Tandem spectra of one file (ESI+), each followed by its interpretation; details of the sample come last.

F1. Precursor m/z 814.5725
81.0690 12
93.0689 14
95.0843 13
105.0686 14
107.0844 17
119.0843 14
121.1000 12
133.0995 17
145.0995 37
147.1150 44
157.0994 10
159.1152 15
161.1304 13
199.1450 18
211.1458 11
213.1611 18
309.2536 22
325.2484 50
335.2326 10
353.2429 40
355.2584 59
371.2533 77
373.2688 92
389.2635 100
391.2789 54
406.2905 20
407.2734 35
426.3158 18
By mass alone: 81.0690 C6H9+. Retention time: 6.5 min.

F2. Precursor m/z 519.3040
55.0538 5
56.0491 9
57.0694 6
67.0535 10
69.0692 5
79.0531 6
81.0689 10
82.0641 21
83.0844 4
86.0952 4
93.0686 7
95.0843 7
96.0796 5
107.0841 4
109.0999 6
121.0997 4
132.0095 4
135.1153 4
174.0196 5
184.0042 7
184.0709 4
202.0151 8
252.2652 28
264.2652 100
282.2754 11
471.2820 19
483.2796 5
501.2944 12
Precursor loses H2O to 501.2944. By mass alone: 69.0692 C5H9+, 67.0535 C5H7+, 57.0694 C4H9+, 56.0491 C3H6N+. Retention time: 6.9 min.

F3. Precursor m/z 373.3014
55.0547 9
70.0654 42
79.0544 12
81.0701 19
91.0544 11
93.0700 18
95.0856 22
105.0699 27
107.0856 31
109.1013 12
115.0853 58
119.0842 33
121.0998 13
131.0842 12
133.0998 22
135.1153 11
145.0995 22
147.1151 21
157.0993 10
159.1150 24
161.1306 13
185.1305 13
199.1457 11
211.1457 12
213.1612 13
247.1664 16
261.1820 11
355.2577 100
By mass alone: 109.1013 C8H13+, 107.0856 C8H11+, 105.0699 C8H9+, 95.0856 C7H11+, 93.0700 C7H9+, 91.0544 C7H7+, 81.0701 C6H9+, 79.0544 C6H7+, 70.0654 C4H8N+, 55.0547 C4H7+. Possible markers: 70.0654 (proline immonium). Retention time: 6.1 min.

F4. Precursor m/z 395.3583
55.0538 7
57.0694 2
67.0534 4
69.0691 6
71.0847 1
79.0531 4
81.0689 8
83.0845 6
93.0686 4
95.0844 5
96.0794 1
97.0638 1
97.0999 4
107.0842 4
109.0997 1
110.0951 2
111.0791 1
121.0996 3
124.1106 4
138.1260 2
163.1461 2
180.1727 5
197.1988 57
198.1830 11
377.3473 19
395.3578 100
Precursor loses H2O to 377.3473. By mass alone: 69.0691 C5H9+, 67.0534 C5H7+, 55.0538 C4H7+. Retention time: 6.7 min.

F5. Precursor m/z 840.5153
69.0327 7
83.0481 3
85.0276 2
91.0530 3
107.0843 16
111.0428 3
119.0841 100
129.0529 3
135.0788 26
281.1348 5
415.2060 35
Ion formula probably C36H80N3O14P2+. Another ion of the same compound would help confirm this. Retention time: 6.6 min.

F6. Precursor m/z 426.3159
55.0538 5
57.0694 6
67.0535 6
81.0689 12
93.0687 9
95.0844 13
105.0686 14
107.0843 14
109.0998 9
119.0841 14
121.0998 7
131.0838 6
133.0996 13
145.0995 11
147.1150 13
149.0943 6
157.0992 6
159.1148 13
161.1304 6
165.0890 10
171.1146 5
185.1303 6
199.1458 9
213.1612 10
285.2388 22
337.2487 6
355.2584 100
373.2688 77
By mass alone: 67.0535 C5H7+, 57.0694 C4H9+, 55.0538 C4H7+. Retention time: 6.8 min.

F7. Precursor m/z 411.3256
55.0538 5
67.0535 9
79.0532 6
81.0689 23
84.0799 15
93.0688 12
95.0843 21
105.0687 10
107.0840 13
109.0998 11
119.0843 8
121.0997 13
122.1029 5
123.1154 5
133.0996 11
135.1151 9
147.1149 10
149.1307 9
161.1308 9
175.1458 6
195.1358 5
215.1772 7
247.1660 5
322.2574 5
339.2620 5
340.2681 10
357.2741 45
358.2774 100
By mass alone: 84.0799 C5H10N+, 67.0535 C5H7+. Possible markers: 84.0799 (lysine or pipecolate immonium). Retention time: 6.9 min.

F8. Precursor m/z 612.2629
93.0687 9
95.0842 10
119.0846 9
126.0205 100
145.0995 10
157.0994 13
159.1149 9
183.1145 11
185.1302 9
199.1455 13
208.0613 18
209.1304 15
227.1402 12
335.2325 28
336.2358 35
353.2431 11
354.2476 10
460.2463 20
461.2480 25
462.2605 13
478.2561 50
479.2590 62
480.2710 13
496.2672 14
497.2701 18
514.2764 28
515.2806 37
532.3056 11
Precursor loses SO3 to 532.3056. Retention time: 6.3 min.

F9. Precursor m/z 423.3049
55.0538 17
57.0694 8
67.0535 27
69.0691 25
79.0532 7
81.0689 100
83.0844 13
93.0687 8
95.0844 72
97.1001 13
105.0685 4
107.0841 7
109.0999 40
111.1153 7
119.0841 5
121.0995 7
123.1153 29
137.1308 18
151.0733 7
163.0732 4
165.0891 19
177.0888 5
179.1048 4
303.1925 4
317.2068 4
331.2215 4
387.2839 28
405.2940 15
Precursor loses H2O to 405.2940, 2 H2O to 387.2839. By mass alone: 69.0691 C5H9+, 67.0535 C5H7+, 57.0694 C4H9+, 55.0538 C4H7+. Retention time: 6.8 min.

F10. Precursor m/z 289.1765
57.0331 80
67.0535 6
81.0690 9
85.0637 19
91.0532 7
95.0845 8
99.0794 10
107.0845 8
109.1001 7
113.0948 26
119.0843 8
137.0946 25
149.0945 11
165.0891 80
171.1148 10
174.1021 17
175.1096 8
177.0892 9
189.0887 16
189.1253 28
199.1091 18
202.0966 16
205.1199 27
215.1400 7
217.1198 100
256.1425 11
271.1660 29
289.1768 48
Precursor loses H2O to 271.1660. Candidate ion formulas, none certain: C14H21N6O+, score 0.55. If right, neutral C14H20N6O, [M+H]+. Under C14H21N6O+: fragment formulas: 271.1660 C14H19N6+, 217.1198 C10H13N6+, 205.1199 C9H13N6+, 202.0966 C11H12N3O+, 189.0887 C8H9N6+, 174.1021 C10H12N3+, 109.1001 C8H13+, 107.0845 C8H11+, 95.0845 C7H11+, 91.0532 C7H7+, 81.0690 C6H9+, 67.0535 C5H7+, 57.0331 C3H5O+. Retention time: 6.3 min.

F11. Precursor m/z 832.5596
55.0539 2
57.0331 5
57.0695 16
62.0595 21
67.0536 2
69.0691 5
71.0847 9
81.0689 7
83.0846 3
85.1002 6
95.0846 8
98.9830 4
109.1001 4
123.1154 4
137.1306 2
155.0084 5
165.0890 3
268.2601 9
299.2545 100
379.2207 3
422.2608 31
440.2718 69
By mass alone: 71.0847 C5H11+, 62.0595 C2H8NO+, 57.0695 C4H9+. Retention time: 7.1 min.

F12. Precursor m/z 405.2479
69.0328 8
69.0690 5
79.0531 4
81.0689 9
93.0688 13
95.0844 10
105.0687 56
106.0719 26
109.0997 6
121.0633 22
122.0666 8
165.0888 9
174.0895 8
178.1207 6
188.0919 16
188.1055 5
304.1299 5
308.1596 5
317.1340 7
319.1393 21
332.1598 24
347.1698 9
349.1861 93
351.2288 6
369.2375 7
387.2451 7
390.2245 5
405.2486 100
Precursor loses C4H8 to 349.1861. By mass alone: 69.0690 C5H9+. Retention time: 6.2 min.

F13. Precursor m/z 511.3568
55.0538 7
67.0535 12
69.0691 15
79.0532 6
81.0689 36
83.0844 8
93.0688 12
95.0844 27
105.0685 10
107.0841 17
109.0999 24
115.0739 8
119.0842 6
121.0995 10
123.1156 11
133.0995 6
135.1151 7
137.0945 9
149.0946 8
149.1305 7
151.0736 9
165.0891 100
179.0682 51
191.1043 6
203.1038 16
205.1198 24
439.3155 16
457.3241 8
By mass alone: 69.0691 C5H9+, 67.0535 C5H7+, 55.0538 C4H7+. Retention time: 6.3 min.

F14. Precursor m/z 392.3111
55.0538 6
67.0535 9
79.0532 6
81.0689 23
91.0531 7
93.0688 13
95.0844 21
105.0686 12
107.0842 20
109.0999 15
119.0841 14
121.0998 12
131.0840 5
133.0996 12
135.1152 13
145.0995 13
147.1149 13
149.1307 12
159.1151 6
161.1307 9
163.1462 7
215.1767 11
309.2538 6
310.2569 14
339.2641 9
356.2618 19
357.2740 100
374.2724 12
Precursor loses H2O + NH3 to 357.2740. By mass alone: 67.0535 C5H7+, 55.0538 C4H7+. Retention time: 6.8 min.

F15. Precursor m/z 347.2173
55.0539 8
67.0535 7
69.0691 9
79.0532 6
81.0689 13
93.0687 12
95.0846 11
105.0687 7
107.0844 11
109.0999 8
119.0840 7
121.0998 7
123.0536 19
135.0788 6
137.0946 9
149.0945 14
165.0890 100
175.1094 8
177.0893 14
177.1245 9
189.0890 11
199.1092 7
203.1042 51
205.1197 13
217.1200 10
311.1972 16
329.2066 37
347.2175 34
Precursor loses H2O to 329.2066. By mass alone: 69.0691 C5H9+, 67.0535 C5H7+, 55.0539 C4H7+. Retention time: 6.5 min.

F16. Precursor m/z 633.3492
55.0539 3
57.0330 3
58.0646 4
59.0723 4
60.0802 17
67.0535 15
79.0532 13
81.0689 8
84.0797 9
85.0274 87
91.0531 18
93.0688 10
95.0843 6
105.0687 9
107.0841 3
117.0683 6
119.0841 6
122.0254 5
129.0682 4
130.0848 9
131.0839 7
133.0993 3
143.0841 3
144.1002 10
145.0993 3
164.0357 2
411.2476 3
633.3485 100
By mass alone: 67.0535 C5H7+, 60.0802 C3H10N+. Retention time: 6.4 min.

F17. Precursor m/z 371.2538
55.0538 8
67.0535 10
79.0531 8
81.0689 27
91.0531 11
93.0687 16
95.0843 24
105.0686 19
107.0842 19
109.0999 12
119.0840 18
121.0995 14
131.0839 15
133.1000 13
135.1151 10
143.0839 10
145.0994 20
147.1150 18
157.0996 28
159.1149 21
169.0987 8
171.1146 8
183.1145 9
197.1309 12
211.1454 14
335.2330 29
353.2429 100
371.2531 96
Precursor loses H2O to 353.2429, 2 H2O to 335.2330. Candidate ion formulas, none certain: C19H35N2O5+, score 0.71. If right, neutral C19H34N2O5, [M+H]+. Under C19H35N2O5+: assigned ions: 353.2429 C19H33N2O4+, 335.2330 C19H31N2O3+, 91.0531 C7H7+, 81.0689 C6H9+, 79.0531 C6H7+, 67.0535 C5H7+, 55.0538 C4H7+. Retention time: 6.3 min.

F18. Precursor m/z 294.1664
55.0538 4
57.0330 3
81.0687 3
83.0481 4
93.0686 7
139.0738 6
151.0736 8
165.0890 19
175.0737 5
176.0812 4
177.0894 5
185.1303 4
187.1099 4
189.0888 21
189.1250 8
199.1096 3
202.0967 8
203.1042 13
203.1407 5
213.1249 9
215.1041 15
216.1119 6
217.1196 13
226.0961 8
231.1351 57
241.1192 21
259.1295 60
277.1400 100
Ion formula probably C14H25NNaO4+. Another ion of the same compound would help confirm this. Estimated probability 0.75. Retention time: 6.1 min.
Fragment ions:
277.1400 C14H22NaO4+ (loss of NH3)
231.1351 C13H20NaO2+ (loss of CH5NO2)
217.1196 C12H18NaO2+ (loss of C2H7NO2)
203.1407 C12H20NaO+ (loss of C2H5NO3)
203.1042 C11H16NaO2+ (loss of C3H9NO2)
189.1250 C11H18NaO+
189.0888 C10H14NaO2+
177.0894 C9H14NaO2+
175.0737 C9H12NaO2+
165.0890 C8H14NaO2+
151.0736 C7H12NaO2+
55.0538 C4H7+

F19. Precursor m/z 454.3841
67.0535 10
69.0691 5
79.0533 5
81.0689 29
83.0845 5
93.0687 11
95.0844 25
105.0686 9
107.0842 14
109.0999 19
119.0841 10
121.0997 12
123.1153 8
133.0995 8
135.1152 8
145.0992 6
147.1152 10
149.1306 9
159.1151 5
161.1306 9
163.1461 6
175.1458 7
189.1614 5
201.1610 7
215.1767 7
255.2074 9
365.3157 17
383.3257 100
By mass alone: 69.0691 C5H9+, 67.0535 C5H7+. Retention time: 6.7 min.

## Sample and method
Source: Mus musculus
Acquired on: Q Exactive
Study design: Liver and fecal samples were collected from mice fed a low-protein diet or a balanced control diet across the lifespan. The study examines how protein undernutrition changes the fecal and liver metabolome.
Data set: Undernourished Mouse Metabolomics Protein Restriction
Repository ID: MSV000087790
